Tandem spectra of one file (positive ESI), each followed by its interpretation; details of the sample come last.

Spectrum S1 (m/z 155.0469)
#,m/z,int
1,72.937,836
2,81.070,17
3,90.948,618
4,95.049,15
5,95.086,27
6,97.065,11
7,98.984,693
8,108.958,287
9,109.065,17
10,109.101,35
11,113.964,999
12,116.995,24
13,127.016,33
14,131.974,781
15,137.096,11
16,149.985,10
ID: Ion formula probably C4H12O4P+. Much of the strong signal is not assigned to this ion. It comes off at 10.2 min.

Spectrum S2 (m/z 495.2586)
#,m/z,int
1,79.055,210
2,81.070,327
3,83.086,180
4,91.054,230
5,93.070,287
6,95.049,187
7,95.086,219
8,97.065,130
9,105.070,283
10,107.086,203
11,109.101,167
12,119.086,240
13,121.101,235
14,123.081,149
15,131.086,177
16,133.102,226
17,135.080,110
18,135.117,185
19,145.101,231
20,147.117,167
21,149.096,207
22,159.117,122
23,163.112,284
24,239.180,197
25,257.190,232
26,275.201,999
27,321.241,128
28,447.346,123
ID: Ion formula probably C26H39O9+. It comes off at 12.6 min.
Peak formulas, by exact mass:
  275.201 = C18H27O2+
  257.190 = C18H25O+
  239.180 = C18H23+
  163.112 = C11H15O+
  159.117 = C12H15+
  149.096 = C10H13O+
  147.117 = C11H15+
  145.101 = C11H13+
  135.117 = C10H15+
  135.080 = C9H11O+
  133.102 = C10H13+
  131.086 = C10H11+
  123.081 = C8H11O+
  121.101 = C9H13+
  119.086 = C9H11+
  109.101 = C8H13+
  107.086 = C8H11+
  105.070 = C8H9+
  97.065 = C6H9O+
  95.086 = C7H11+
  95.049 = C6H7O+
  93.070 = C7H9+
  91.054 = C7H7+
  83.086 = C6H11+
  81.070 = C6H9+
  79.055 = C6H7+

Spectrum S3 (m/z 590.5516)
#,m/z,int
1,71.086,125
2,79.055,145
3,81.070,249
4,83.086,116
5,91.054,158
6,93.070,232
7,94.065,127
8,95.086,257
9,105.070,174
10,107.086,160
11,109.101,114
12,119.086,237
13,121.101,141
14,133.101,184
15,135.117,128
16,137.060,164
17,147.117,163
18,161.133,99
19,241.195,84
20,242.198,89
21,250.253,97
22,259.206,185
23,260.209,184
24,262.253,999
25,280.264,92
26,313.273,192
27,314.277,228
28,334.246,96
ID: A weak lead: Cer 38:3;O2, C38H71NO3, [M+H]+. It comes off at 14.1 min.
Peak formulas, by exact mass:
  313.273 = C19H37O3+
  280.264 = C18H34NO+
  262.253 = C18H32N+
  259.206 = C18H27O+
  250.253 = C17H32N+
  241.195 = C18H25+
  161.133 = C12H17+
  147.117 = C11H15+
  137.060 = C8H9O2+
  135.117 = C10H15+
  133.101 = C10H13+
  121.101 = C9H13+
  119.086 = C9H11+
  109.101 = C8H13+
  107.086 = C8H11+
  105.070 = C8H9+
  95.086 = C7H11+
  94.065 = C6H8N+
  93.070 = C7H9+
  91.054 = C7H7+
  83.086 = C6H11+
  81.070 = C6H9+
  79.055 = C6H7+
  71.086 = C5H11+

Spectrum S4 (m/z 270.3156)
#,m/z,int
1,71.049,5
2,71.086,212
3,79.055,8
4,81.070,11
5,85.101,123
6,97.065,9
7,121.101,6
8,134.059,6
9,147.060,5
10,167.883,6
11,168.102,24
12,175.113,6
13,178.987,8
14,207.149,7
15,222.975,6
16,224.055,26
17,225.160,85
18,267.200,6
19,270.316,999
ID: The ion is C18H40N+. A better scan would help confirm this. It comes off at 11.4 min.
Peak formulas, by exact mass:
  270.316 = C18H40N+ (precursor)
  85.101 = C6H13+ loss of C12H27N
  71.086 = C5H11+ loss of C13H29N

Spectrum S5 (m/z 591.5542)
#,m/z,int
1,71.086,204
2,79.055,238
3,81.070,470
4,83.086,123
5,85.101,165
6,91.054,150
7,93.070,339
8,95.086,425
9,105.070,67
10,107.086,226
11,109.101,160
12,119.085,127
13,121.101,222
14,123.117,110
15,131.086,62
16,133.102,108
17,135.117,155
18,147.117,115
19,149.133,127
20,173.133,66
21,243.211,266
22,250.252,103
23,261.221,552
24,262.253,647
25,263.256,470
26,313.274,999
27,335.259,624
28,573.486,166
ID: A weak lead: Cer 38:3;O2, C38H71NO3, [M+H]+. What was isolated is the M+1 isotope of that ion. It comes off at 14.9 min.

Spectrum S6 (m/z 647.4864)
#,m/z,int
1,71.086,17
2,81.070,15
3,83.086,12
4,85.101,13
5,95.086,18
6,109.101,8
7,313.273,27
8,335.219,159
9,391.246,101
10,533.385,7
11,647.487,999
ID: C37H68NaO7+; most likely C37H68O7 as [M+Na]+. No structure assigned. Class: Glycerolipids. It comes off at 13.8 min.
Peak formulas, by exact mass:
  647.487 = C37H68NaO7+ (precursor)
  391.246 = C21H36NaO5+
  335.219 = C18H32NaO4+
  313.273 = C19H37O3+
  109.101 = C8H13+
  95.086 = C7H11+
  85.101 = C6H13+
  83.086 = C6H11+
  81.070 = C6H9+
  71.086 = C5H11+

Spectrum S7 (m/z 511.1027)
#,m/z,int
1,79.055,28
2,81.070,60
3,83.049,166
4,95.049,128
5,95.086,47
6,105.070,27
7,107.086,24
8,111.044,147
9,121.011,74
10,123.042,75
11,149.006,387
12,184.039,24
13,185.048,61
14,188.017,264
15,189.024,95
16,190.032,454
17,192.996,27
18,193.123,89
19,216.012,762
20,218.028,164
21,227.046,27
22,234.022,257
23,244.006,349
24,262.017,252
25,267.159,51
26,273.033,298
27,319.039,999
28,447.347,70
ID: Small ions: 111.044 C6H7O2+, 95.049 C6H7O+, 83.049 C5H7O+, 81.070 C6H9+. It comes off at 11.2 min.

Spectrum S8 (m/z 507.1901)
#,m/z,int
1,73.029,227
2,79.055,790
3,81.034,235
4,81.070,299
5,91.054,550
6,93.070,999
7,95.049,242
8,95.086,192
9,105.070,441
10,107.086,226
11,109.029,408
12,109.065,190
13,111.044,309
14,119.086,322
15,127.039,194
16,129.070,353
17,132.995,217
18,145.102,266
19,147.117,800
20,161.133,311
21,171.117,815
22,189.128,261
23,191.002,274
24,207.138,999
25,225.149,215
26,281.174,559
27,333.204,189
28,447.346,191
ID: Formula candidates: C18H35O16+ 0.33; C23H31N4O7S+ 0.09. Small ions: 171.117 C13H15+, 161.133 C12H17+, 147.117 C11H15+, 145.102 C11H13+, 129.070 C10H9+, 127.039 C6H7O3+, 119.086 C9H11+, 111.044 C6H7O2+, 109.065 C7H9O+, 109.029 C6H5O2+, 107.086 C8H11+, 105.070 C8H9+, 95.086 C7H11+, 95.049 C6H7O+, 93.070 C7H9+, 91.054 C7H7+, 81.070 C6H9+, 81.034 C5H5O+, 79.055 C6H7+, 73.029 C3H5O2+. Often a marker: 91.054 (benzyl or tropylium); isomers are possible. It comes off at 15.7 min.

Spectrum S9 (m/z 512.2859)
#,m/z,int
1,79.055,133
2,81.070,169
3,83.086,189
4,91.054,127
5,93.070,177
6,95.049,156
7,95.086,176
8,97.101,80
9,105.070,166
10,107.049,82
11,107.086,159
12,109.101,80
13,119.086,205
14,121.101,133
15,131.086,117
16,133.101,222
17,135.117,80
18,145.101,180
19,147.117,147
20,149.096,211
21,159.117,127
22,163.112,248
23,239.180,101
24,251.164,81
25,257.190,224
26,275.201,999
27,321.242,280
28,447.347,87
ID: Ion formula probably C26H42NO9+. Another ion of the same compound would help confirm this. It comes off at 12.7 min.
Peak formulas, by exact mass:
  321.242 = C20H33O3+ loss of C6H9NO6
  275.201 = C18H27O2+
  257.190 = C18H25O+
  251.164 = C15H23O3+
  239.180 = C18H23+
  163.112 = C11H15O+
  159.117 = C12H15+
  149.096 = C10H13O+
  147.117 = C11H15+
  145.101 = C11H13+
  135.117 = C10H15+
  133.101 = C10H13+
  131.086 = C10H11+
  121.101 = C9H13+
  119.086 = C9H11+
  109.101 = C8H13+
  107.086 = C8H11+
  107.049 = C7H7O+
  105.070 = C8H9+
  97.101 = C7H13+
  95.086 = C7H11+
  95.049 = C6H7O+
  93.070 = C7H9+
  91.054 = C7H7+
  83.086 = C6H11+
  81.070 = C6H9+
  79.055 = C6H7+

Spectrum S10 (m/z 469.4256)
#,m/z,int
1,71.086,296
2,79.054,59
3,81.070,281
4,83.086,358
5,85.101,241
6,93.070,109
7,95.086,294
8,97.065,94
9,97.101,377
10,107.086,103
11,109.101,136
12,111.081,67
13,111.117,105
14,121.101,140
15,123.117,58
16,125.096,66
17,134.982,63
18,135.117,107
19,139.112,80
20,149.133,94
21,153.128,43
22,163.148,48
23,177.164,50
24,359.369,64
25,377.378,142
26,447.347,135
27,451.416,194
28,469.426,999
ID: A weak lead: MG 26:1, C29H56O4, [M+H]+. It comes off at 13.3 min.
Peak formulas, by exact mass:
  469.426 = C29H57O4+ (precursor)
  451.416 = C29H55O3+ loss of H2O
  377.378 = C26H49O+ loss of C3H8O3
  359.369 = C26H47+ loss of C3H10O4
  177.164 = C13H21+
  163.148 = C12H19+
  153.128 = C10H17O+
  149.133 = C11H17+
  139.112 = C9H15O+
  135.117 = C10H15+
  125.096 = C8H13O+
  123.117 = C9H15+
  121.101 = C9H13+
  111.117 = C8H15+
  111.081 = C7H11O+
  109.101 = C8H13+
  107.086 = C8H11+
  97.101 = C7H13+
  97.065 = C6H9O+
  95.086 = C7H11+
  93.070 = C7H9+
  85.101 = C6H13+
  83.086 = C6H11+
  81.070 = C6H9+
  79.054 = C6H7+
  71.086 = C5H11+

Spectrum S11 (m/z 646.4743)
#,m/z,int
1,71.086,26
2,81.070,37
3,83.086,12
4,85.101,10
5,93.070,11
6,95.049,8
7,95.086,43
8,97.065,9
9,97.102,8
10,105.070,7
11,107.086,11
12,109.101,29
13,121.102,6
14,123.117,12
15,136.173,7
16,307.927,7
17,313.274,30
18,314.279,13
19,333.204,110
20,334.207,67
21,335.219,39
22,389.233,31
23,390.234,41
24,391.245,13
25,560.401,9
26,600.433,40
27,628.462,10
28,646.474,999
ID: Mass differences fit C2H6O to 600.433. Small ions: 123.117 C9H15+, 121.102 C9H13+, 109.101 C8H13+, 107.086 C8H11+, 105.070 C8H9+, 97.102 C7H13+, 97.065 C6H9O+, 95.086 C7H11+, 95.049 C6H7O+, 93.070 C7H9+, 85.101 C6H13+, 83.086 C6H11+, 81.070 C6H9+, 71.086 C5H11+. It comes off at 13.8 min.

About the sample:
Acquired on: Q Exactive
Sample metadata: method: Scherzo column, positive ESI, Q Exactive; run type: blank
Dataset: Tomato Endophyte Positive Mode
